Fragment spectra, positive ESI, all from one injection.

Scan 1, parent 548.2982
146.9829 <18>
152.0563 <100> <C4H10NO5+>
184.0731 <54>
207.9982 <19> <C3H8NNaO6P+>
341.3062 <66> <C21H41O3+>
342.3078 <27>
443.2535 <18>
461.2651 <82>
462.2722 <22>
477.2309 <15>
487.2774 <19> <C23H45NaO7P+>
495.2566 <9>
546.3599 <10>
548.2969 <45> <C24H48NNaO9P+ precursor>
Annotation?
A weak lead: LPS 18:0, C24H48NO9P, [M+Na]+. Confidence 0.70. Retention time: 7.5 min.

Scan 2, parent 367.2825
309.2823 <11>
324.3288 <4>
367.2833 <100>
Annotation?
Best ion formula, uncertain: C20H40NaO4+. This ion alone may not settle the call. Retention time: 8.1 min.

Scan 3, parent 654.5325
184.0741 <3>
228.2337 <5>
252.2713 <11>
264.2136 <4>
264.2686 <100> <C18H34N+>
265.2726 <20>
282.2783 <14> <C18H36NO+>
462.4715 <3>
474.4686 <6> <C32H60NO+>
476.4919 <4>
492.4797 <3>
654.5316 <10> <C38H72NO7+ precursor>
Which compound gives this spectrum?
A weak lead: HexCer 32:1;O2, C38H73NO8, [M+H-H2O]+. Confidence 0.54. Retention time: 9.9 min.

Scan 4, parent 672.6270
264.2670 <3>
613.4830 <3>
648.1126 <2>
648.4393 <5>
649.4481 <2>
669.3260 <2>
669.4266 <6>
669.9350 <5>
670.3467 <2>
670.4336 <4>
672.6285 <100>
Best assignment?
Composition C42H83NNaO3+; not identified further. This ion alone may not settle the call. Retention time: 11.5 min.

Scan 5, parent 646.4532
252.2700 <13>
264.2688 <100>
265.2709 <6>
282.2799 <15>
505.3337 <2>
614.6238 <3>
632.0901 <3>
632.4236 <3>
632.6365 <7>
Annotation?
Candidate ion formulas, none certain: C34H64NO10+ 0.37. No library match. Retention time: 11.5 min.

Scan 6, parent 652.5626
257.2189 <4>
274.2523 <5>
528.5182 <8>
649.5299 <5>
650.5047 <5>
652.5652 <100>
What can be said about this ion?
Likely inorganic or metal-containing ion. Confidence 0.65. Retention time: 12.2 min.

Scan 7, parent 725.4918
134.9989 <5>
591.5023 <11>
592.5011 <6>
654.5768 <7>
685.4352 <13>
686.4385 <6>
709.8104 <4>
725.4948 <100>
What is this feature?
Best ion formula, uncertain: C39H73NaO8P+. What was isolated is the M+2 isotope of that ion. Retention time: 12.6 min.

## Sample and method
Source given for the study: food metagenome
Acquired on: maXis
Preparation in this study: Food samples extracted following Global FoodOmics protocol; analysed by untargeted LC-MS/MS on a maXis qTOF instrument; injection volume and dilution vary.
Sample: method: dilution 5x; material: xs trout 15
Title: GFOP - subsets - Qemistree
